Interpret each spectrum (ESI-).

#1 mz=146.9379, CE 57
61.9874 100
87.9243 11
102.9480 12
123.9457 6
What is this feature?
Likely inorganic or metal-containing ion. This scan alone may not settle the call. The spectrum may be mixed. Elutes at 0.7 min.

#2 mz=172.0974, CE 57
58.0287 2
128.1072 4
130.0866 100 C6H12NO2- loss of C2H2O
172.0973 27 C8H14NO3- (precursor)
What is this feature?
Tentatively N-acetyl-l-leucine, CC(=O)NC(CC(C)C)C(=O)O or a related isomer (C8H15NO3, [M-H]-). Elutes at 0.7 min.
Candidates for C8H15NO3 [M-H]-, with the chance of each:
  N-acetyl-l-leucine, CC(=O)NC(CC(C)C)C(=O)O (52%)
  N-Acetyl-allo-isoleucine, CCC(C)C(NC(C)=O)C(=O)O (19%)
  not listed (29%)

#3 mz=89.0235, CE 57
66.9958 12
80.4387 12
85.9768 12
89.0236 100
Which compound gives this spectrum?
Composition C3H5O3-; not identified further. This scan alone may not settle the call. Elutes at 0.7 min.

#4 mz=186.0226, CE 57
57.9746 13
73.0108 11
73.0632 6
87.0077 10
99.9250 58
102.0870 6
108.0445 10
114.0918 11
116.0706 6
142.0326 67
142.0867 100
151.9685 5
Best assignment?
Best ion formula, uncertain: C7H8NO3S-. Some main peaks are unassigned, so the spectrum may be mixed. The spectrum may be mixed. Elutes at 0.6 min.

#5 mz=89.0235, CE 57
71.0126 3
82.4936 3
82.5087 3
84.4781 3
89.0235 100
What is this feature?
Composition C3H5O3-; not identified further. This scan alone may not settle the call. Elutes at 0.6 min.

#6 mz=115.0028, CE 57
62.0079 3
71.0129 100 C3H3O2- loss of CO2
92.7693 3
94.4613 4
115.0031 8 C4H3O4- (precursor)
Annotation?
Likely formula C4H4O4 ([M-H]-, ion C4H3O4-). This scan alone may not settle the call. Elutes at 0.6 min.
Candidates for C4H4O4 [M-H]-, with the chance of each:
  Fumaric acid, O=C(O)C=CC(=O)O (20%)
  3-hydroxy-4-oxobut-2-enoic acid, O=CC(O)=CC(=O)O (5%)
  not listed (75%)

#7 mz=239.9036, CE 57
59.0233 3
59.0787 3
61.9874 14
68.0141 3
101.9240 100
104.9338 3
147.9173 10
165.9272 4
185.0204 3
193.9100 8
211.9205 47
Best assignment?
Likely inorganic or metal-containing ion. Elutes at 0.7 min.

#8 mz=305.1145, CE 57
79.9565 34
87.0245 30
259.1091 100 C14H15N2O3- loss of CH2O2
271.2691 35
Identity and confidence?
Best ion formula, uncertain: C15H17N2O5-. Elutes at 0.6 min.

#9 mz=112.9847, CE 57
68.9948 100 CF3- loss of CO2
112.9845 4 C2F3O2- (precursor)
Annotation?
Likely Trifluoroacetic acid, O=C(O)C(F)(F)F (C2HF3O2, [M-H]-). This scan alone may not settle the call. Elutes at 0.6 min.
Candidates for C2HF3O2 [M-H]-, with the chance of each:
  Trifluoroacetic acid, O=C(O)C(F)(F)F (78%)
  not listed (22%)

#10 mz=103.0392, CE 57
55.5612 5
59.0129 100 C2H3O2- loss of C2H4O
63.6973 5
73.0286 49 C3H5O2- loss of CH2O
78.3446 7
103.0393 34 C4H7O3- (precursor)
Annotation?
Composition C4H7O3-; not identified further. This scan alone may not settle the call. Elutes at 0.6 min.

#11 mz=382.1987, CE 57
116.0713 17 C5H10NO2-
159.9953 14
168.0658 38 C8H10NO3-
169.1342 21 C9H17N2O-
171.0088 16
213.1238 61 C10H17N2O3- loss of C8H11NO3
241.2170 16
288.9205 15
354.0024 17
382.1983 100 C18H28N3O6- (precursor)
What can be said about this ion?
Likely formula C18H29N3O6 ([M-H]-, ion C18H28N3O6-). This scan alone may not settle the call. Elutes at 0.6 min.

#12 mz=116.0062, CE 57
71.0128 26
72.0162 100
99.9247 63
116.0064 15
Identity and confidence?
Composition C4H3O4-; not identified further. The selected precursor is its M+1 isotope peak. Elutes at 0.6 min.

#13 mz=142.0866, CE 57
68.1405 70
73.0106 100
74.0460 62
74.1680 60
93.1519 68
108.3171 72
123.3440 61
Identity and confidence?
Composition C7H12NO2-; not identified further. This scan alone may not settle the call. Some main peaks are unassigned, so the spectrum may be mixed. Elutes at 0.6 min.

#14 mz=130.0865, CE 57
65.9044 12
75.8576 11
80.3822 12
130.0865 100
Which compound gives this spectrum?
Composition C6H12NO2-; not identified further. This scan alone may not settle the call. Elutes at 0.6 min.

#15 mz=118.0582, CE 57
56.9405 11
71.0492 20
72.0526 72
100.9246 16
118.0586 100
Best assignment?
Best ion formula, uncertain: C5H9O3-. The selected precursor is its M+1 isotope peak. Elutes at 0.6 min.

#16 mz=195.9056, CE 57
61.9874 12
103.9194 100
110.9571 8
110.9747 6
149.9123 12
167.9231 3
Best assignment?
Likely inorganic or metal-containing ion. Elutes at 0.7 min.

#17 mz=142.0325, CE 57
73.0107 85 C3H5S- loss of C3H3NO
108.0447 68 C6H6NO- loss of H2S
129.1122 58
142.0323 100 C6H8NOS- (precursor)
Which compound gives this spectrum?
Likely formula C6H9NOS ([M-H]-, ion C6H8NOS-). Elutes at 0.6 min.

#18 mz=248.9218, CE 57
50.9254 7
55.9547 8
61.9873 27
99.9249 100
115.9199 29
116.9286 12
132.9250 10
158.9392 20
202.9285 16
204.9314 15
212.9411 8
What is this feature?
Likely inorganic or metal-containing ion. Elutes at 0.7 min.

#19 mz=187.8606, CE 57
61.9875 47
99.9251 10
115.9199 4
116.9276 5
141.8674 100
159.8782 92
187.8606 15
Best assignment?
Likely inorganic or metal-containing ion. Elutes at 0.6 min.

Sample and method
Instrument: Thermo Q Exactive HF hybrid Orbitrap
Run details: run type: pooled QC; chromatography: HILIC; ACQUITY UPLC BEH Amide (150 x 2.1mm,1.7um); material: Media; factor: Pool
Data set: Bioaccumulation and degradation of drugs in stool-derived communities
